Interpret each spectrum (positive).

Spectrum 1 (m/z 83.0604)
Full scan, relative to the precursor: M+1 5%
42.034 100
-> Ion formula C4H7N2+; adduct and structure open. (p = 0.99). Retention 4.4 min. CE 30.
Assigned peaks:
42.034: C2H4N+

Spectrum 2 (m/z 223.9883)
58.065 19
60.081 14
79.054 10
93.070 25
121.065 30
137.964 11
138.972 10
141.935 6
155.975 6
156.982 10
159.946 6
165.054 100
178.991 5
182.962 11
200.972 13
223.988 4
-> No confident match or formula. The spectrum may be mixed. Retention 4.4 min. CE 30.

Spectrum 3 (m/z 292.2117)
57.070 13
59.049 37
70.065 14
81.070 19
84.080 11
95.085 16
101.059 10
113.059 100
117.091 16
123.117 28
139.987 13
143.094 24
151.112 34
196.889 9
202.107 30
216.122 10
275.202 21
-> Ion formula probably C14H30NO5+. (p = 0.55). Retention 4.4 min. CE 30.
Assigned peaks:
57.070: C4H9+
59.049: C3H7O+
70.065: C4H8N+
81.070: C6H9+
84.080: C5H10N+
95.085: C7H11+
101.059: C5H9O2+
113.059: C6H9O2+
117.091: C6H13O2+
123.117: C9H15+
151.112: C10H15O+

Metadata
Species: Lacticaseibacillus casei
Instrument: Thermo Orbitrap Exploris 120
Genotype: evolved strain
Time: 2 hours
Treatment: hydrogen peroxide oxidative stress
Medium: MRS
Method: positive ion mode, reversed phase
Material: bacterial cells
Dose: 1.5 mM
Project: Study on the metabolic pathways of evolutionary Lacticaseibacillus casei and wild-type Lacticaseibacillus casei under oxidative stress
